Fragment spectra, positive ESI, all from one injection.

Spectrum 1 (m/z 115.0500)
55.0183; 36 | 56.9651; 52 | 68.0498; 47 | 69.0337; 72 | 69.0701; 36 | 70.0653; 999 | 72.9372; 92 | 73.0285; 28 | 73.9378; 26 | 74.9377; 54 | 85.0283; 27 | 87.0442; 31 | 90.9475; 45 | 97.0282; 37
Best ion formula, uncertain: C4H7N2O2+. This spectrum alone may not be enough to confirm it. Some main peaks are unassigned, so the spectrum may be mixed. RT 2.3 min.

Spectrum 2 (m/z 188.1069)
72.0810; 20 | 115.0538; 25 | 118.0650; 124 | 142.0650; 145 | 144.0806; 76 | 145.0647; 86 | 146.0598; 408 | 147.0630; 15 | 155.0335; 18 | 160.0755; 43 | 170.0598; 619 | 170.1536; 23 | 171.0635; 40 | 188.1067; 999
Composition C12H14NO+; not identified further. Confidence 0.99. RT 1.8 min.
Ranked candidates for C12H13NO [M+H]+: 1-propan-2-ylindole-3-carbaldehyde, CC(C)n1cc(C=O)c2ccccc21 (16%) | something else (84%)
Peaks: 188.1067 C12H14NO+ (precursor) | 160.0755 C10H10NO+ loss of C2H4 | 146.0598 C9H8NO+ loss of C3H6 | 145.0647 C10H9O+ loss of C2H5N | 144.0806 C10H10N+ loss of C2H4O | 142.0650 C10H8N+ loss of C2H6O | 118.0650 C8H8N+ loss of C4H6O | 115.0538 C9H7+ loss of C3H7NO

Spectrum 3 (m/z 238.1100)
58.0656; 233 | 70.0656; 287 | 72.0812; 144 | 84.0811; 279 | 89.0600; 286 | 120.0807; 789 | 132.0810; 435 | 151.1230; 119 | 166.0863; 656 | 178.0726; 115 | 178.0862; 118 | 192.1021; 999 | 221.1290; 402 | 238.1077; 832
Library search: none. No confident formula. Low-mass fragments fit 151.1230 C9H15N2+, 132.0810 C9H10N+, 120.0807 C8H10N+, 89.0600 C4H9O2+, 84.0811 C5H10N+, 72.0812 C4H10N+, 70.0656 C4H8N+, 58.0656 C3H8N+. Possible markers: 120.0807 (phenylalanine immonium), 89.0600 (polyethylene glycol unit), 84.0811 (lysine or pipecolate immonium). RT 1.0 min.

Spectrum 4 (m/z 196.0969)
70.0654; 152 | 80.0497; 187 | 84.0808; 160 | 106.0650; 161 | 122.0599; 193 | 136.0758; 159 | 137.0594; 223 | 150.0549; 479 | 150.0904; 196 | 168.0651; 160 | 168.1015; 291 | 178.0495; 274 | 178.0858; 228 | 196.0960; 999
Ion C10H14NO3+, likely [M+H]+ of C10H13NO3; structure open. Confidence 0.85. RT 1.1 min.
Ranked candidates for C10H13NO3 [M+H]+: N-Acetyldopamine, CC(=O)NCCc1ccc(O)c(O)c1 (20%) | something else (80%)
Peaks: 196.0960 C10H14NO3+ (precursor) | 178.0858 C10H12NO2+ loss of H2O | 168.1015 C9H14NO2+ loss of CO | 168.0651 C8H10NO3+ loss of C2H4 | 150.0904 C9H12NO+ loss of CH2O2 | 150.0549 C8H8NO2+ loss of C2H6O | 137.0594 C8H9O2+ loss of C2H5NO | 136.0758 C8H10NO+ loss of C2H4O2 | 122.0599 C7H8NO+ loss of C3H6O2 | 106.0650 C7H8N+ loss of C3H6O3 | 84.0808 C5H10N+ loss of C5H4O3 | 80.0497 C5H6N+ loss of C5H8O3 | 70.0654 C4H8N+ loss of C6H6O3

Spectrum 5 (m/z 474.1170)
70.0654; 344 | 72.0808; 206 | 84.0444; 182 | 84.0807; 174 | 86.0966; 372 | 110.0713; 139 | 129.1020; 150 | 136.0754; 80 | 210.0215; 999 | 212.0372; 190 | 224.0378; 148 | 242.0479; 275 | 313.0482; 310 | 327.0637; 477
Best ion formula, uncertain: C18H24N3O10S+. Confidence 0.82. RT 2.0 min.
Peaks: 327.0637 C13H15N2O6S+ loss of C5H9NO4 | 313.0482 C12H13N2O6S+ loss of C6H11NO4 | 242.0479 C10H12NO4S+ | 224.0378 C10H10NO3S+ | 212.0372 C9H10NO3S+ | 210.0215 C9H8NO3S+ | 136.0754 C8H10NO+ | 129.1020 C6H13N2O+ | 110.0713 C5H8N3+ | 86.0966 C5H12N+ | 84.0807 C5H10N+ | 84.0444 C4H6NO+ | 72.0808 C4H10N+ | 70.0654 C4H8N+

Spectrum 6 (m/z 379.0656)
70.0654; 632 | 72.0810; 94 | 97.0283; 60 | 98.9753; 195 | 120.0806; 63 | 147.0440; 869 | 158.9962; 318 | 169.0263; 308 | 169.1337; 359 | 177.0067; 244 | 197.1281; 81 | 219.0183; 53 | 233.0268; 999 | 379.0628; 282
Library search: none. No confident formula. Low-mass fragments fit 169.1337 C9H17N2O+, 120.0806 C8H10N+, 97.0283 C5H5O2+, 72.0810 C4H10N+, 70.0654 C4H8N+. Possible markers: 70.0654 (proline immonium). RT 1.5 min.

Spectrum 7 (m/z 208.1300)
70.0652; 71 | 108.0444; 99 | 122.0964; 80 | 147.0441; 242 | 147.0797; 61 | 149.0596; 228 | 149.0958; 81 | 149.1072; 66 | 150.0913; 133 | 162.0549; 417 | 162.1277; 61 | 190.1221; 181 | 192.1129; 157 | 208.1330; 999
Composition C12H18NO2+; not identified further. Confidence 0.92. RT 2.0 min.
Peaks: 208.1330 C12H18NO2+ (precursor) | 190.1221 C12H16NO+ loss of H2O | 162.1277 C11H16N+ loss of CH2O2 | 150.0913 C9H12NO+ loss of C3H6O | 149.0958 C10H13O+ loss of C2H5NO | 149.0596 C9H9O2+ loss of C3H9N | 147.0797 C10H11O+ loss of C2H7NO | 122.0964 C8H12N+ loss of C4H6O2 | 108.0444 C6H6NO+ loss of C6H12O | 70.0652 C4H8N+ loss of C8H10O2

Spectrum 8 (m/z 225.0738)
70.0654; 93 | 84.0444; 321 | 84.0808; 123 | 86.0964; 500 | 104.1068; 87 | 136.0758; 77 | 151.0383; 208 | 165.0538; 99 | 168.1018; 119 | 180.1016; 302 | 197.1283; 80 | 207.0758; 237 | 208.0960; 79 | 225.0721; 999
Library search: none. No confident formula. Precursor loses C2H4O2 to 165.0538. Low-mass fragments fit 84.0444 C4H6NO+, 70.0654 C4H8N+. Possible markers: 84.0444 (glutamate or glutamine fragment), 70.0654 (proline immonium). RT 1.7 min.

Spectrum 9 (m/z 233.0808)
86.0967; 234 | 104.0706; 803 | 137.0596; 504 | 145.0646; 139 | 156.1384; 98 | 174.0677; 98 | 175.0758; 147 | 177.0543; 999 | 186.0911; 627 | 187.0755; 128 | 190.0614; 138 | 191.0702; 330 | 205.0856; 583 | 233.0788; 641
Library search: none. No confident formula. Precursor loses CO to 205.0856, C2H2O to 191.0702, CH2O2 to 187.0755. Low-mass fragments fit 104.0706 C4H10NO2+, 86.0967 C5H12N+. Possible markers: 86.0967 (leucine or isoleucine immonium). RT 1.7 min.

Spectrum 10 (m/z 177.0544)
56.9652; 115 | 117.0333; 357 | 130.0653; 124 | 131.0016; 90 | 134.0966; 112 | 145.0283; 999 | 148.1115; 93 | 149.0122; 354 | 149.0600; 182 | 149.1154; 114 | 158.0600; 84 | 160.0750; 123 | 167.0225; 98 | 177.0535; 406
Ion C10H9O3+, likely [M+H]+ of C10H8O3; structure open. Confidence 0.90. RT 0.7 min.
Peaks: 177.0535 C10H9O3+ (precursor) | 149.0600 C9H9O2+ loss of CO | 145.0283 C9H5O2+ loss of CH4O | 117.0333 C8H5O+ loss of C2H4O2

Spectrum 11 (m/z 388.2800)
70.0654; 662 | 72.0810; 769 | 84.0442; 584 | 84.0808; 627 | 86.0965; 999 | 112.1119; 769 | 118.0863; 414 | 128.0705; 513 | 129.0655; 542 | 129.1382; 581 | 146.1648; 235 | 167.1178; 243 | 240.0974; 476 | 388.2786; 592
Best ion formula, uncertain: C19H38N3O5+. Confidence 0.69. RT 0.7 min.
Peaks: 388.2786 C19H38N3O5+ (precursor) | 167.1178 C9H15N2O+ | 146.1648 C7H20N3+ | 129.1382 C7H17N2+ | 129.0655 C5H9N2O2+ | 128.0705 C6H10NO2+ | 118.0863 C5H12NO2+ | 112.1119 C7H14N+ | 86.0965 C5H12N+ | 84.0808 C5H10N+ | 84.0442 C4H6NO+ | 72.0810 C4H10N+ | 70.0654 C4H8N+

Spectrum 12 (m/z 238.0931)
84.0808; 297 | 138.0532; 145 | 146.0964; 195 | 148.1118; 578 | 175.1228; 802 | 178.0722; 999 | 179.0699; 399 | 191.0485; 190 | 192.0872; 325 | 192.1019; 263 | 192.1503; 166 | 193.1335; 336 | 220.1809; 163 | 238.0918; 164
Best ion formula, uncertain: C9H12N5O3+. This spectrum alone may not be enough to confirm it. RT 0.7 min.

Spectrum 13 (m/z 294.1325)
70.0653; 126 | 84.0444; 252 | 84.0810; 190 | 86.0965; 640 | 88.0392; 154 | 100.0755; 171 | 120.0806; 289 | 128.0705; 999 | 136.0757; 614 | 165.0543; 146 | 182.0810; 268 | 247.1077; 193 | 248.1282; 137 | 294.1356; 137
Best ion formula, uncertain: C15H20NO5+. A better scan would help confirm this. Confidence 0.53. RT 1.0 min.
Peaks: 294.1356 C15H20NO5+ (precursor) | 248.1282 C14H18NO3+ loss of CH2O2 | 182.0810 C9H12NO3+ loss of C6H8O2 | 165.0543 C9H9O3+ loss of C6H11NO2 | 136.0757 C8H10NO+ loss of C7H10O4 | 128.0705 C6H10NO2+ loss of C9H10O3 | 120.0806 C8H10N+ loss of C7H10O5 | 100.0755 C5H10NO+ loss of C10H10O4 | 88.0392 C3H6NO2+ | 86.0965 C5H12N+ | 84.0810 C5H10N+ | 84.0444 C4H6NO+ | 70.0653 C4H8N+

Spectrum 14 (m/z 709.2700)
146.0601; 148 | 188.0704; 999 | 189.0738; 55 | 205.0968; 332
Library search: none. Candidate ion formulas, none certain: C35H41N4O12+, score 0.12. RT 0.9 min.

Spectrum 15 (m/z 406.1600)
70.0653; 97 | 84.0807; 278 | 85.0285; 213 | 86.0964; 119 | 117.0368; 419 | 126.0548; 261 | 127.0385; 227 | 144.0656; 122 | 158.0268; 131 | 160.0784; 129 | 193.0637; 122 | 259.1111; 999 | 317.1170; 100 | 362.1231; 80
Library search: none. No confident formula. Low-mass fragments fit 144.0656 C6H10NO3+, 127.0385 C6H7O3+, 126.0548 C6H8NO2+, 86.0964 C5H12N+, 85.0285 C4H5O2+, 84.0807 C5H10N+, 70.0653 C4H8N+. Possible markers: 84.0807 (lysine or pipecolate immonium). RT 1.2 min.

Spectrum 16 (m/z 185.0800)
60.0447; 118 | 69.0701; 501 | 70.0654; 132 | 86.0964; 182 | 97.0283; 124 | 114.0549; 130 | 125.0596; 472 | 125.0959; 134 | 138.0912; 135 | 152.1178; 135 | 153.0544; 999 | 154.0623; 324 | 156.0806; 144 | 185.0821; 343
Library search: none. No confident formula. Precursor loses CH4O to 153.0544, C2H4O2 to 125.0596. Low-mass fragments fit 153.0544 C8H9O3+, 125.0959 C8H13O+, 125.0596 C7H9O2+, 114.0549 C5H8NO2+, 97.0283 C5H5O2+, 69.0701 C5H9+, 60.0447 C2H6NO+. RT 1.3 min.

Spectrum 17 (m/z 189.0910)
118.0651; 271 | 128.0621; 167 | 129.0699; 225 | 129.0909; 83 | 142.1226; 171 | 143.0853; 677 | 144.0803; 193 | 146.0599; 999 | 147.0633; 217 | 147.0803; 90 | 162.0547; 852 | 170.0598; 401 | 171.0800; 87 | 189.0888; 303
Best ion formula, uncertain: C12H13O2+. Some main peaks are unassigned, so the spectrum may be mixed. RT 1.6 min.

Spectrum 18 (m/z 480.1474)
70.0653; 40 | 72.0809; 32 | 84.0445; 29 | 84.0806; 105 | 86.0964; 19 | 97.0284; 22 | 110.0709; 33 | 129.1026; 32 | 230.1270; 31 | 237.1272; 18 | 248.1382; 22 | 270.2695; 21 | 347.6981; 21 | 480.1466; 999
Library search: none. Candidate ion formulas, none certain: C21H23N5NaO7+, score 0.09. Low-mass fragments fit 129.1026 C6H13N2O+, 110.0709 C5H8N3+, 97.0284 C5H5O2+, 86.0964 C5H12N+, 84.0806 C5H10N+, 84.0445 C4H6NO+, 72.0809 C4H10N+, 70.0653 C4H8N+. Possible markers: 110.0709 (histidine immonium), 86.0964 (leucine or isoleucine immonium), 84.0806 (lysine or pipecolate immonium). RT 1.9 min.

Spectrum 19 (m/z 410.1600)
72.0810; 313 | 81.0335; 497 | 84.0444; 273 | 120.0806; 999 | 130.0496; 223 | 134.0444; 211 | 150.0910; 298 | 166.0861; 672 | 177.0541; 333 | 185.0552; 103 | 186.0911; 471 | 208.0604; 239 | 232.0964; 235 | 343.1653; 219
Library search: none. Candidate ion formulas, none certain: C23H24NO6+, score 0.47. Low-mass fragments fit 150.0910 C9H12NO+, 130.0496 C5H8NO3+, 120.0806 C8H10N+, 84.0444 C4H6NO+, 81.0335 C5H5O+, 72.0810 C4H10N+. Possible markers: 120.0806 (phenylalanine immonium), 84.0444 (glutamate or glutamine fragment). RT 1.9 min.

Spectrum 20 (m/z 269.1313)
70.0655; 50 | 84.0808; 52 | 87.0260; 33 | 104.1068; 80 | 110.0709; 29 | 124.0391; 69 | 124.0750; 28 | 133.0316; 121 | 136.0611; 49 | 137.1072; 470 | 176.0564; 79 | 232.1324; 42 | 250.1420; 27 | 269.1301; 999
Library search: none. Candidate ion formulas, none certain: C13H21N2O2S+, score 0.30. Low-mass fragments fit 137.1072 C8H13N2+, 124.0391 C6H6NO2+, 110.0709 C5H8N3+, 104.1068 C5H14NO+, 84.0808 C5H10N+, 70.0655 C4H8N+. Possible markers: 104.1068 (choline). RT 2.1 min.

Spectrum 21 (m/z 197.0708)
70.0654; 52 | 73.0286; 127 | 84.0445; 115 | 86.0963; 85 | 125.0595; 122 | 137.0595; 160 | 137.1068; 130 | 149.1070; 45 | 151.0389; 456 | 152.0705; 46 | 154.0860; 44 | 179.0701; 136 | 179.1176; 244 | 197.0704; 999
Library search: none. No confident formula. Low-mass fragments fit 73.0286 C3H5O2+, 70.0654 C4H8N+. RT 2.1 min.

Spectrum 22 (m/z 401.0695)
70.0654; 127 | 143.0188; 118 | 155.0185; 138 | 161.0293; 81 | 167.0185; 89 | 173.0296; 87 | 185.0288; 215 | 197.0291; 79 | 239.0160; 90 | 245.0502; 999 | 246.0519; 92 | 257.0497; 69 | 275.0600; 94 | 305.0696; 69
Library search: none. Candidate ion formulas, none certain: C10H18N4O11P+, score 0.47. Low-mass fragments fit 70.0654 C4H8N+. RT 0.3 min.

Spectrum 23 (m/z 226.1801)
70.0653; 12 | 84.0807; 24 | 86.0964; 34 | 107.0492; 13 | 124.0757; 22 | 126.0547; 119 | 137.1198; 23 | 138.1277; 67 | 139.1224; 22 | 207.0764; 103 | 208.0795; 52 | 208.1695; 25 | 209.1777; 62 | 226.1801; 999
Best ion formula, uncertain: C13H24NO2+. Confidence 0.76. RT 1.5 min.
Peaks: 226.1801 C13H24NO2+ (precursor) | 208.1695 C13H22NO+ loss of H2O | 138.1277 C9H16N+ loss of C4H8O2 | 126.0547 C6H8NO2+ loss of C7H16 | 124.0757 C7H10NO+ loss of C6H14O | 107.0492 C7H7O+ loss of C6H17NO | 86.0964 C5H12N+ loss of C8H12O2 | 84.0807 C5H10N+ loss of C8H14O2 | 70.0653 C4H8N+ loss of C9H16O2

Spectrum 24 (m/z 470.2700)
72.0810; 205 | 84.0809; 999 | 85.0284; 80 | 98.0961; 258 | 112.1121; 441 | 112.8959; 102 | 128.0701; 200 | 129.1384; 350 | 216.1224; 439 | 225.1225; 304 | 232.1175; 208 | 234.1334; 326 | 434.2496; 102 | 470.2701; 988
Tentatively O=C(CNCCCCNCCCNCC(=O)C(O)C(O)C(O)CO)C(O)C(O)C(O)CO (C19H39N3O10, [M+H]+). Likely class: Organooxygen compounds. Confidence 0.50. RT 0.2 min.
Ranked candidates for C19H39N3O10 [M+H]+: O=C(CNCCCCNCCCNCC(=O)C(O)C(O)C(O)CO)C(O)C(O)C(O)CO (50%) | NCCCNCCCCNCC(=O)C(O)C(OC1OC(CO)C(O)C(O)C1O)C(O)CO (in silico) (3%) | something else (47%)
Peaks: 470.2701 C19H40N3O10+ (precursor) | 434.2496 C19H36N3O8+ loss of 2 H2O | 234.1334 C10H20NO5+ | 232.1175 C10H18NO5+ | 225.1225 C11H17N2O3+ | 216.1224 C10H18NO4+ | 129.1384 C7H17N2+ | 128.0701 C6H10NO2+ | 112.1121 C7H14N+ | 98.0961 C6H12N+ | 85.0284 C4H5O2+ | 84.0809 C5H10N+ | 72.0810 C4H10N+

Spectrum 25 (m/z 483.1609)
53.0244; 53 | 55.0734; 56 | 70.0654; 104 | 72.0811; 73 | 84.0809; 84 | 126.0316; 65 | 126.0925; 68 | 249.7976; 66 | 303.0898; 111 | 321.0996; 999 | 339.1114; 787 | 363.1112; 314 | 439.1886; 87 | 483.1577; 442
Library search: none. No confident formula. Low-mass fragments fit 84.0809 C5H10N+, 72.0811 C4H10N+, 70.0654 C4H8N+. RT 1.6 min.

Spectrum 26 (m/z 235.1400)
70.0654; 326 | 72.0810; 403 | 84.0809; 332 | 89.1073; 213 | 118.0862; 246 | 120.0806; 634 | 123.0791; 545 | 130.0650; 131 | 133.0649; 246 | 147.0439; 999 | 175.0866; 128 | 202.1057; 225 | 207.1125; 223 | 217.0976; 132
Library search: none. No confident formula. Low-mass fragments fit 118.0862 C5H12NO2+, 89.1073 C4H13N2+, 84.0809 C5H10N+, 72.0810 C4H10N+, 70.0654 C4H8N+. Possible markers: 84.0809 (lysine or pipecolate immonium), 70.0654 (proline immonium). RT 0.8 min.

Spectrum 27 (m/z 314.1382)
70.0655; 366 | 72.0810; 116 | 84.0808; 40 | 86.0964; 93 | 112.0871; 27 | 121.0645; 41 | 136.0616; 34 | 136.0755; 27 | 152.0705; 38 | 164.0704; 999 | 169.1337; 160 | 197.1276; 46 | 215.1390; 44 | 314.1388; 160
Best ion formula, uncertain: C18H20NO4+. Confidence 0.65. RT 1.2 min.
Peaks: 314.1388 C18H20NO4+ (precursor) | 164.0704 C9H10NO2+ loss of C9H10O2 | 121.0645 C8H9O+ loss of C10H11NO3 | 86.0964 C5H12N+ | 84.0808 C5H10N+ | 72.0810 C4H10N+ | 70.0655 C4H8N+

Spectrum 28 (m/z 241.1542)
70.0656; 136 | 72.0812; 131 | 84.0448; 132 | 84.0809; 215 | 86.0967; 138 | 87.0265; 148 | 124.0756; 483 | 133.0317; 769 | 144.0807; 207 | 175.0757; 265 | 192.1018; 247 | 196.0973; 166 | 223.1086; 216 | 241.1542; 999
Best ion formula, uncertain: C12H21N2O3+. Confidence 0.84. RT 0.9 min.
Peaks: 241.1542 C12H21N2O3+ (precursor) | 196.0973 C10H14NO3+ loss of C2H7N | 192.1018 C11H14NO2+ loss of CH7NO | 144.0807 C10H10N+ loss of C2H11NO3 | 124.0756 C7H10NO+ loss of C5H11NO2 | 86.0967 C5H12N+ loss of C7H9NO3 | 84.0809 C5H10N+ loss of C7H11NO3 | 84.0448 C4H6NO+ loss of C8H15NO2 | 72.0812 C4H10N+ loss of C8H11NO3 | 70.0656 C4H8N+ loss of C8H13NO3

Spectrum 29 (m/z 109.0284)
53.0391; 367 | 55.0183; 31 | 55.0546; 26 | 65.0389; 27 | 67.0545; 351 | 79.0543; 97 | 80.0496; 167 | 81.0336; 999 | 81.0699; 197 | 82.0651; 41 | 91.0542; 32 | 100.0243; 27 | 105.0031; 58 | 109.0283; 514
Tentatively 5-Hydroxymethyl-2-furancarboxaldehyde, O=Cc1ccc(CO)o1 or a related isomer (C6H6O3, [M+H-H2O]+). Confidence 0.52. RT 0.7 min.
Ranked candidates: 5-Hydroxymethyl-2-furancarboxaldehyde, O=Cc1ccc(CO)o1 as [M+H-H2O]+ (26%) | 1,4-benzoquinone, O=C1C=CC(=O)C=C1 as [M+H]+ (4%) | something else (70%)
Peaks: 109.0283 C6H5O2+ (precursor) | 81.0336 C5H5O+ loss of CO | 53.0391 C4H5+ loss of C2O2

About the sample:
Source given for the study: C57BL/6N
Acquired on: Q Exactive
Sample metadata: material: control food; extract: methanol-water (1:1); time: necropsy; latitude and longitude as deposited: 42.06 N, 87.67 W; method: C18 reverse phase, positive mode, Q Exactive
Project: ONR Primary - Stool
